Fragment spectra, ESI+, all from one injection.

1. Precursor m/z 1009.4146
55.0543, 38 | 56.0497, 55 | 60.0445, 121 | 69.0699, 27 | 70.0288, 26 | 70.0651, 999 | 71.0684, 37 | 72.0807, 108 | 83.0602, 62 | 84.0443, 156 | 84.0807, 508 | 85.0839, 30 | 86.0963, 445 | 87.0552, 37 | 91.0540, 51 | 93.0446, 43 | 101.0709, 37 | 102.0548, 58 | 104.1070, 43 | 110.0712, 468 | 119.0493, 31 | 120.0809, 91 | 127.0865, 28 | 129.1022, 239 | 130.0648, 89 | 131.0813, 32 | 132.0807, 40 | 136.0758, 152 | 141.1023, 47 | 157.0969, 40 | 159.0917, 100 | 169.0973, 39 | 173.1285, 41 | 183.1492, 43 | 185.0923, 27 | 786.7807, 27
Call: Small ions: 159.0917 C10H11N2+, 136.0758 C8H10NO+, 130.0648 C9H8N+, 110.0712 C5H8N3+, 102.0548 C4H8NO2+, 91.0540 C7H7+, 86.0963 C5H12N+, 84.0807 C5H10N+, 84.0443 C4H6NO+, 83.0602 C4H7N2+, 72.0807 C4H10N+, 70.0651 C4H8N+, 60.0445 C2H6NO+, 56.0497 C3H6N+. Observed at 7.8 min.

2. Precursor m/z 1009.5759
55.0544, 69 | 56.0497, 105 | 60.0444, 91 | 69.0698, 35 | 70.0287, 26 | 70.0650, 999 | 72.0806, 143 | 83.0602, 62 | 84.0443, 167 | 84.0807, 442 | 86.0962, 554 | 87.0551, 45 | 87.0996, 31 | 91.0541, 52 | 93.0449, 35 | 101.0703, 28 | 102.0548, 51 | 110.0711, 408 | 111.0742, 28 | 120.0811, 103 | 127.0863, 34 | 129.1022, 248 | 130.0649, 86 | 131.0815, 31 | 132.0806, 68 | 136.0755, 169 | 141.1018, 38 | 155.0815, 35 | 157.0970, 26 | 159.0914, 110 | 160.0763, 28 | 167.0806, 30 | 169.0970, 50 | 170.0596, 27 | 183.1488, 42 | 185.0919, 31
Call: Small ions: 169.0970 C8H13N2O2+, 159.0914 C10H11N2+, 136.0755 C8H10NO+, 132.0806 C9H10N+, 130.0649 C9H8N+, 110.0711 C5H8N3+, 102.0548 C4H8NO2+, 91.0541 C7H7+, 86.0962 C5H12N+, 84.0807 C5H10N+, 84.0443 C4H6NO+, 83.0602 C4H7N2+, 72.0806 C4H10N+, 70.0650 C4H8N+, 60.0444 C2H6NO+, 56.0497 C3H6N+, 55.0544 C4H7+. Observed at 7.8 min.

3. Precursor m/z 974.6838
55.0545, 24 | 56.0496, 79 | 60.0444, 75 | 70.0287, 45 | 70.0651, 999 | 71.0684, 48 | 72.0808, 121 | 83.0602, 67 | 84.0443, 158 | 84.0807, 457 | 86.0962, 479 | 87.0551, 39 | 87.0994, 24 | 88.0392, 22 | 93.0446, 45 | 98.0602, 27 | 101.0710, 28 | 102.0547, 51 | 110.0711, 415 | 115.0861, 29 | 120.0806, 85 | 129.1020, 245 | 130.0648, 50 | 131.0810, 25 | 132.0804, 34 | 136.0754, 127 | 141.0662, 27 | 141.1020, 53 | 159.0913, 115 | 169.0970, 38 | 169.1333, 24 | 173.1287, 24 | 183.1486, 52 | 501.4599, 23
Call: Small ions: 159.0913 C10H11N2+, 141.1020 C7H13N2O+, 136.0754 C8H10NO+, 130.0648 C9H8N+, 110.0711 C5H8N3+, 102.0547 C4H8NO2+, 86.0962 C5H12N+, 84.0807 C5H10N+, 84.0443 C4H6NO+, 83.0602 C4H7N2+, 72.0808 C4H10N+, 70.0651 C4H8N+, 60.0444 C2H6NO+, 56.0496 C3H6N+. Observed at 7.8 min.

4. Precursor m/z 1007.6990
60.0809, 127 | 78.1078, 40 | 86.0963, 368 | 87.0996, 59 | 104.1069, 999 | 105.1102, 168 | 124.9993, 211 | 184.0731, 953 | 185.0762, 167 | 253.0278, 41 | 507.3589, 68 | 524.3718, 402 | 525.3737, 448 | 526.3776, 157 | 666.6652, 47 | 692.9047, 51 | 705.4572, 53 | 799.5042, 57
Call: Small ions: 104.1069 C5H14NO+, 86.0963 C5H12N+, 60.0809 C3H10N+. Observed at 8.2 min.

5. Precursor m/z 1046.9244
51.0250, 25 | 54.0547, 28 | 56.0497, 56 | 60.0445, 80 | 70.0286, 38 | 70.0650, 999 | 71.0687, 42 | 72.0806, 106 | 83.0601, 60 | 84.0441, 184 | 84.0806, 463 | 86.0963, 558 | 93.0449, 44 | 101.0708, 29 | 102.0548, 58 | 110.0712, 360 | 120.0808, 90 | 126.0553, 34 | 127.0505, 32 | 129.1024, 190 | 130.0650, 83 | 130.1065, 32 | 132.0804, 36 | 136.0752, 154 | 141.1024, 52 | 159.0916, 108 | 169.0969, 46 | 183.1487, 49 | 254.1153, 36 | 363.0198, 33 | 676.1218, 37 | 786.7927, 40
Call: Small ions: 159.0916 C10H11N2+, 141.1024 C7H13N2O+, 136.0752 C8H10NO+, 130.0650 C9H8N+, 110.0712 C5H8N3+, 102.0548 C4H8NO2+, 86.0963 C5H12N+, 84.0806 C5H10N+, 84.0441 C4H6NO+, 83.0601 C4H7N2+, 72.0806 C4H10N+, 70.0650 C4H8N+, 60.0445 C2H6NO+, 56.0497 C3H6N+. Observed at 7.9 min.

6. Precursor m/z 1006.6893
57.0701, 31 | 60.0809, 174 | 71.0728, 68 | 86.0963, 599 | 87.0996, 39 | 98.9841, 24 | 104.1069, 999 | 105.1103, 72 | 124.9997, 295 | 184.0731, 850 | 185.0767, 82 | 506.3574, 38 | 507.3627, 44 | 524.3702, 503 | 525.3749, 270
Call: Small ions: 104.1069 C5H14NO+, 86.0963 C5H12N+, 60.0809 C3H10N+. Observed at 8.2 min.

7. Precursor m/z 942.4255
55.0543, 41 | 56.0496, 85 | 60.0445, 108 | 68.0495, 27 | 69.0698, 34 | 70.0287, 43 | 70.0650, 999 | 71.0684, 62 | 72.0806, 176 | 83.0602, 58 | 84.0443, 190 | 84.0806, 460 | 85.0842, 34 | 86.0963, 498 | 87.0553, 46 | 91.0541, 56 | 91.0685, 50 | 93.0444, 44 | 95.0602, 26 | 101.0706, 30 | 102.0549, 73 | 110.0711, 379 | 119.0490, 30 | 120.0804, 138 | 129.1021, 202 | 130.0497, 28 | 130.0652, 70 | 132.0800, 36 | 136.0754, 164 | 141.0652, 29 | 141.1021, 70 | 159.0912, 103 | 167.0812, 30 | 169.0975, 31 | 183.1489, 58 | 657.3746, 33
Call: Small ions: 159.0912 C10H11N2+, 141.1021 C7H13N2O+, 136.0754 C8H10NO+, 130.0652 C9H8N+, 110.0711 C5H8N3+, 102.0549 C4H8NO2+, 91.0541 C7H7+, 86.0963 C5H12N+, 84.0806 C5H10N+, 84.0443 C4H6NO+, 83.0602 C4H7N2+, 72.0806 C4H10N+, 70.0650 C4H8N+, 60.0445 C2H6NO+, 56.0496 C3H6N+. Observed at 7.9 min.

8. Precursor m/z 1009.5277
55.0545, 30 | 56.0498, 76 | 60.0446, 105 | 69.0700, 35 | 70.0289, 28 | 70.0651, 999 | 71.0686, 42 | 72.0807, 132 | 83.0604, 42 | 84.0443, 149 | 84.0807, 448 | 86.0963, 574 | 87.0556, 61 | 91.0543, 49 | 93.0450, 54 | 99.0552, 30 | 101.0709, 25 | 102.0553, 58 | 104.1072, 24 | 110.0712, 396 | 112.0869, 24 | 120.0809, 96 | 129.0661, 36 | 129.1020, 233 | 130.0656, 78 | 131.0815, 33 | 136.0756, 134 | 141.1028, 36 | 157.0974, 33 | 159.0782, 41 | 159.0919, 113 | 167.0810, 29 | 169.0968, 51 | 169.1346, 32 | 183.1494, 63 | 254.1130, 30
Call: Small ions: 169.0968 C8H13N2O2+, 159.0919 C10H11N2+, 136.0756 C8H10NO+, 110.0712 C5H8N3+, 102.0553 C4H8NO2+, 93.0450 C5H5N2+, 87.0556 C3H7N2O+, 86.0963 C5H12N+, 84.0807 C5H10N+, 84.0443 C4H6NO+, 72.0807 C4H10N+, 70.0651 C4H8N+, 60.0446 C2H6NO+, 56.0498 C3H6N+. Observed at 7.8 min.

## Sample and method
Source: Mus musculus
Instrument: Q Exactive
Material: feces
Extract: 70% methanol
Genotype: Baat knockout
Data set: BAAT knockout mouse metabolome
